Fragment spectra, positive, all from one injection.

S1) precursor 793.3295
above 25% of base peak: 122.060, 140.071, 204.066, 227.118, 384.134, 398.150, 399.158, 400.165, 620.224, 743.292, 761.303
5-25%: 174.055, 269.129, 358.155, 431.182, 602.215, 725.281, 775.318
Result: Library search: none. Formula: undetermined. Small ions: 140.071 C7H10NO2+, 122.060 C7H8NO+. Collision energy 27.5.

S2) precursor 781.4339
above 25% of base peak: 781.434 [precursor]
5-25%: 85.029 [C4H5O2+], 469.205 [C21H34NaO10+]
below 5%: 57.034 [C3H5O+], 61.029 [C2H5O2+], 67.055 [C5H7+], 69.034 [C4H5O+], 73.029 [C3H5O2+], 79.055 [C6H7+], 81.034 [C5H5O+], 81.071 [C6H9+], 91.040 [C3H7O3+], 91.055 [C7H7+], 93.071 [C7H9+], 97.029 [C5H5O2+], 243.084 [C9H16NaO6+], 335.219 [C18H32NaO4+], 553.297
Result: C39H66NaO14+; most likely C39H66O14 as [M+Na]+. No structure assigned. Estimated probability 0.78. Collision energy 27.5.

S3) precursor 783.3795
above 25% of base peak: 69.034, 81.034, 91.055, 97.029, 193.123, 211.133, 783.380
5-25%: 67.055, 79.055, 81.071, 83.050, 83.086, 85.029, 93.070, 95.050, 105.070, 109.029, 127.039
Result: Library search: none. Formula: undetermined. Small ions: 127.039 C6H7O3+, 109.029 C6H5O2+, 105.070 C8H9+, 97.029 C5H5O2+, 95.050 C6H7O+, 93.070 C7H9+, 91.055 C7H7+, 85.029 C4H5O2+, 83.086 C6H11+, 83.050 C5H7O+. Possible markers: 91.055 (benzyl or tropylium). Collision energy 27.5.

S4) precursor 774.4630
above 25% of base peak: 67.055 [C5H7+], 79.055 [C6H7+], 81.034 [C5H5O+], 81.071 [C6H9+], 83.086 [C6H11+], 91.055 [C7H7+], 93.070 [C7H9+], 95.050 [C6H7O+], 95.086 [C7H11+], 105.070 [C8H9+], 107.086 [C8H11+], 119.086 [C9H11+], 193.123 [C12H17O2+], 211.133 [C12H19O3+], 267.159 [C15H23O4+], 269.175 [C15H25O4+], 285.170 [C15H25O5+], 479.301 [C27H43O7+]
Result: C39H68NO14+; most likely C39H64O14 as [M+NH4]+. No structure assigned. Estimated probability 0.81. Collision energy 27.5.

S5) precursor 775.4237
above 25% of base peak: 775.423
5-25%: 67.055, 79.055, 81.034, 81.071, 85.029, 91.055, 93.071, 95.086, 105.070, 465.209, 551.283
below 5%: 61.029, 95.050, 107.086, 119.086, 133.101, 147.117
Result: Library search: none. Formula: undetermined. Small ions: 147.117 C11H15+, 133.101 C10H13+, 119.086 C9H11+, 107.086 C8H11+, 105.070 C8H9+, 95.086 C7H11+, 95.050 C6H7O+, 93.071 C7H9+, 91.055 C7H7+, 81.071 C6H9+. Possible markers: 91.055 (benzyl or tropylium). Collision energy 27.5.

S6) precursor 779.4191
above 25% of base peak: 779.418 [precursor]
5-25%: 61.029 [C2H5O2+], 85.029 [C4H5O2+], 467.189 [C21H32NaO10+], 469.203, 693.345
below 5%: 67.055 [C5H7+], 69.034 [C4H5O+], 73.029 [C3H5O2+], 79.055 [C6H7+], 81.034 [C5H5O+], 81.071 [C6H9+], 91.055 [C7H7+], 93.071 [C7H9+], 97.029 [C5H5O2+], 243.084 [C9H16NaO6+], 525.230, 761.407
Result: C39H64NaO14+; most likely C39H64O14 as [M+Na]+. No structure assigned. Estimated probability 0.78. Collision energy 27.5.

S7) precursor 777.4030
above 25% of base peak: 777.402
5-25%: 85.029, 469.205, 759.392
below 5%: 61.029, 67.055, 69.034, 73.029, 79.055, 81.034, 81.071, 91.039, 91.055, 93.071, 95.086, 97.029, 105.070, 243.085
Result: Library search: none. Formula: undetermined. Small ions: 105.070 C8H9+, 97.029 C5H5O2+, 95.086 C7H11+, 93.071 C7H9+, 91.055 C7H7+, 91.039 C3H7O3+, 85.029 C4H5O2+, 81.034 C5H5O+. Possible markers: 91.055 (benzyl or tropylium). Collision energy 27.5.

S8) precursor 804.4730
above 25% of base peak: 67.055 [C5H7+], 79.055 [C6H7+], 81.034 [C5H5O+], 81.071 [C6H9+], 91.055 [C7H7+], 93.070 [C7H9+], 95.050 [C6H7O+], 95.086 [C7H11+], 105.070 [C8H9+], 107.086 [C8H11+], 109.102 [C8H13+], 133.101 [C10H13+], 229.144 [C12H21O4+], 253.144 [C14H21O4+], 267.159 [C15H23O4+], 283.154 [C15H23O5+], 365.233 [C21H33O5+], 557.348
Result: C40H70NO15+; most likely C40H66O15 as [M+NH4]+. No structure assigned. Estimated probability 0.81. Collision energy 27.5.

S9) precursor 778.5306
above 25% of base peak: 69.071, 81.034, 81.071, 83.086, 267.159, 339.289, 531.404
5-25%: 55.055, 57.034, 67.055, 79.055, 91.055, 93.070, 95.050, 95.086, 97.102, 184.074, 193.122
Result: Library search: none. Formula: undetermined. Small ions: 97.102 C7H13+, 95.086 C7H11+, 95.050 C6H7O+, 93.070 C7H9+, 91.055 C7H7+, 83.086 C6H11+, 81.071 C6H9+, 81.034 C5H5O+, 79.055 C6H7+. Collision energy 27.5.

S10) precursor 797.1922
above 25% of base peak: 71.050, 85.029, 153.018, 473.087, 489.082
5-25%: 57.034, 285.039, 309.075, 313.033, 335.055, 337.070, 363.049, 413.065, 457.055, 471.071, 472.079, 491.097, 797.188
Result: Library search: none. Formula: undetermined. Losses from the precursor: C12H20O10 to 473.087. Small ions: 85.029 C4H5O2+. Collision energy 27.5.

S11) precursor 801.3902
above 25% of base peak: 81.034 [C5H5O+], 81.071 [C6H9+], 91.055 [C7H7+], 95.050 [C6H7O+], 105.070 [C8H9+], 193.122 [C12H17O2+], 211.133 [C12H19O3+], 267.159 [C15H23O4+], 285.170 [C15H25O5+], 639.336
5-25%: 67.055 [C5H7+], 79.055 [C6H7+], 83.050 [C5H7O+], 83.086 [C6H11+], 85.029 [C4H5O2+], 97.029 [C5H5O2+], 147.117 [C11H15+], 477.285 [C27H41O7+]
Result: Best ion formula, uncertain: C39H61O17+. Estimated probability 0.81. Collision energy 27.5.

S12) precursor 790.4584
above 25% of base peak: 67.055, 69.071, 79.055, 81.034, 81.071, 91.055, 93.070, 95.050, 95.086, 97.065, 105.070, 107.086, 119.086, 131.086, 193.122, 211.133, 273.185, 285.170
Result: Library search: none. Formula: undetermined. Small ions: 131.086 C10H11+, 119.086 C9H11+, 107.086 C8H11+, 105.070 C8H9+, 97.065 C6H9O+, 95.086 C7H11+, 95.050 C6H7O+, 93.070 C7H9+, 91.055 C7H7+. Possible markers: 91.055 (benzyl or tropylium). Collision energy 27.5.

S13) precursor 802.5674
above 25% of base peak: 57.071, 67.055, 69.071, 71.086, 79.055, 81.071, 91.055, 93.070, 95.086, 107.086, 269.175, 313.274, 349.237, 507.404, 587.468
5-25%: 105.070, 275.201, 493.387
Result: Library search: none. Formula: undetermined. Small ions: 107.086 C8H11+, 105.070 C8H9+, 95.086 C7H11+, 93.070 C7H9+, 91.055 C7H7+. Possible markers: 91.055 (benzyl or tropylium). Collision energy 27.5.

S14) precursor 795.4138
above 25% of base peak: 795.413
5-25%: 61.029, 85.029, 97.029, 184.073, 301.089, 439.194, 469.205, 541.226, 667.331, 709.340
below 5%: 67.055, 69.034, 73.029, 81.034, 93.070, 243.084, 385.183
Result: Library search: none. Formula: undetermined. Small ions: 97.029 C5H5O2+, 93.070 C7H9+, 85.029 C4H5O2+. Collision energy 27.5.

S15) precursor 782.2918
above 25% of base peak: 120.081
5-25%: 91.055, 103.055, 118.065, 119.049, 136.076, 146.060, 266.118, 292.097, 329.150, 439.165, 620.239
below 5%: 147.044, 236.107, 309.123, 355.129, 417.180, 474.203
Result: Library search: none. Formula: undetermined. Small ions: 146.060 C9H8NO+, 136.076 C8H10NO+, 120.081 C8H10N+, 118.065 C8H8N+, 103.055 C8H7+, 91.055 C7H7+. Possible markers: 120.081 (phenylalanine immonium). Collision energy 27.5.

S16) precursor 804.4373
above 25% of base peak: 67.055 [C5H7+], 79.055 [C6H7+], 81.071 [C6H9+], 93.070 [C7H9+], 109.102 [C8H13+], 163.112 [C11H15O+], 229.143 [C12H21O4+], 283.154 [C15H23O5+], 437.253 [C24H37O7+], 607.348 [C33H51O10+]
5-25%: 57.034 [C3H5O+], 81.034 [C5H5O+], 83.086 [C6H11+], 91.055 [C7H7+], 95.086 [C7H11+], 107.086 [C8H11+], 135.117 [C10H15+], 145.101 [C11H13+]
Result: Best ion formula, uncertain: C39H66NO16+. Estimated probability 0.59. Collision energy 27.5.

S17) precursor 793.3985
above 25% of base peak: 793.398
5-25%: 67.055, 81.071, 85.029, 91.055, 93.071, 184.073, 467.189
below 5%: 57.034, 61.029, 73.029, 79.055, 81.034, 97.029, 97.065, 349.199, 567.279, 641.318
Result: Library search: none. Formula: undetermined. Small ions: 97.065 C6H9O+, 97.029 C5H5O2+, 93.071 C7H9+, 91.055 C7H7+. Possible markers: 91.055 (benzyl or tropylium). Collision energy 27.5.

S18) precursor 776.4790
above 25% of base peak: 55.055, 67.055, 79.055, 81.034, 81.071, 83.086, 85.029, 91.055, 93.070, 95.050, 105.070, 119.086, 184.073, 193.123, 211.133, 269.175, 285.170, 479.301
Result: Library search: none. Formula: undetermined. Small ions: 119.086 C9H11+, 105.070 C8H9+, 95.050 C6H7O+, 93.070 C7H9+, 91.055 C7H7+, 85.029 C4H5O2+, 83.086 C6H11+. Possible markers: 91.055 (benzyl or tropylium). Collision energy 27.5.

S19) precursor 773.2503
above 25% of base peak: 91.055 [C7H7+], 119.050 [C8H7O+], 147.044 [C9H7O2+], 189.055 [C11H9O3+], 207.065 [C11H11O4+]
5-25%: 85.029 [C4H5O2+], 95.050 [C6H7O+], 98.976, 133.065 [C9H9O+], 158.997, 161.060 [C10H9O2+], 163.039 [C9H7O3+], 165.055 [C9H9O3+], 175.039 [C10H7O3+], 179.071 [C10H11O3+], 193.050 [C10H9O4+], 225.076 [C11H13O5+], 369.111
Result: C34H45O20+; most likely C34H44O20 as [M+H]+. No structure assigned. Class: Prenol lipids. Estimated probability 0.79. Collision energy 27.5.

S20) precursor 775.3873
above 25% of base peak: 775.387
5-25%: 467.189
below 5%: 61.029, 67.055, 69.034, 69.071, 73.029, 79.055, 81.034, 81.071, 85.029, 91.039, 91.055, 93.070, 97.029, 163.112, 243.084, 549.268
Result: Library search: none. Formula: undetermined. Small ions: 163.112 C11H15O+, 97.029 C5H5O2+, 93.070 C7H9+, 91.055 C7H7+, 91.039 C3H7O3+, 85.029 C4H5O2+, 81.071 C6H9+, 79.055 C6H7+, 73.029 C3H5O2+. Possible markers: 91.055 (benzyl or tropylium). Collision energy 27.5.

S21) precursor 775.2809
above 25% of base peak: 167.070 [C9H11O3+], 181.050 [C9H9O4+], 385.128 [C21H21O7+], 775.281 [precursor]
5-25%: 85.029 [C4H5O2+], 117.070 [C9H9+], 119.050 [C8H7O+], 137.060 [C8H9O2+], 145.065 [C10H9O+], 147.044 [C9H7O2+], 173.060 [C11H9O2+], 205.086 [C12H13O3+], 233.081 [C13H13O4+], 357.133 [C20H21O6+], 387.144 [C21H23O7+], 403.139 [C21H23O8+], 415.139 [C22H23O8+], 417.155 [C22H25O8+]
Result: C38H47O17+; most likely C38H46O17 as [M+H]+. No structure assigned. Class: Lignan glycosides. Estimated probability 0.80. Collision energy 27.5.

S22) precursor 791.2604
above 25% of base peak: 91.055 [C7H7+], 119.049 [C8H7O+], 139.039 [C7H7O3+], 147.044 [C9H7O2+], 175.039 [C10H7O3+], 181.050 [C9H9O4+], 193.050 [C10H9O4+], 207.066 [C11H11O4+]
5-25%: 69.034 [C4H5O+], 85.029 [C4H5O2+], 121.029 [C7H5O2+], 125.024 [C6H5O3+], 149.023 [C8H5O3+], 165.055 [C9H9O3+], 189.055 [C11H9O3+], 225.075, 549.160 [C26H29O13+], 567.171 [C26H31O14+]
Result: Best ion formula, uncertain: C34H47O21+. Estimated probability 0.76. Collision energy 27.5.
Possible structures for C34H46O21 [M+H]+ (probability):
  COC(=O)C1=COC(OC2OC(COC3C=C(CO)C4C(OC5OC(CO)C(O)C(O)C5O)OC=C(C(=O)OC)C34)C(O)C(O)C2O)C2C1C=CC2(O)CO: 0.20
  other: 0.80

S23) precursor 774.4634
above 25% of base peak: 55.055 [C4H7+], 67.055 [C5H7+], 79.055 [C6H7+], 81.034 [C5H5O+], 81.071 [C6H9+], 83.086 [C6H11+], 91.055 [C7H7+], 93.070 [C7H9+], 105.070 [C8H9+], 107.086 [C8H11+], 193.123 [C12H17O2+], 211.133 [C12H19O3+], 267.159 [C15H23O4+], 275.201 [C18H27O2+], 285.170 [C15H25O5+], 349.237 [C21H33O4+], 479.301 [C27H43O7+], 559.363
Result: C39H68NO14+; most likely C39H64O14 as [M+NH4]+. No structure assigned. Estimated probability 0.81. Collision energy 27.5.

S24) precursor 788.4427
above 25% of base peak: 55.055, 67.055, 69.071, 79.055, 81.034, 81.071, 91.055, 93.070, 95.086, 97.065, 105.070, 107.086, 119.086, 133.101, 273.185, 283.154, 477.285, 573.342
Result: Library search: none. Formula: undetermined. Small ions: 133.101 C10H13+, 119.086 C9H11+, 107.086 C8H11+, 105.070 C8H9+, 97.065 C6H9O+, 95.086 C7H11+, 93.070 C7H9+, 91.055 C7H7+, 81.071 C6H9+, 81.034 C5H5O+. Possible markers: 91.055 (benzyl or tropylium). Collision energy 27.5.

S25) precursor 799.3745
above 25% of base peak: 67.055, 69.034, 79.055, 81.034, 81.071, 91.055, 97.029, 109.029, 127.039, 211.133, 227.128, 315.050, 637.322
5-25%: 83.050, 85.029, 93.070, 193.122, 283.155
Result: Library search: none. Formula: undetermined. Losses from the precursor: C6H10O5 to 637.322. Small ions: 127.039 C6H7O3+, 109.029 C6H5O2+, 97.029 C5H5O2+, 93.070 C7H9+, 91.055 C7H7+, 83.050 C5H7O+. Possible markers: 91.055 (benzyl or tropylium). Collision energy 27.5.

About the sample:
Organism listed for the study: Gardenia jasminoides
Instrument: Q Exactive
Data set: Reference metabolome of Gardenia jasminoides, several tissues, redundant spectra removed
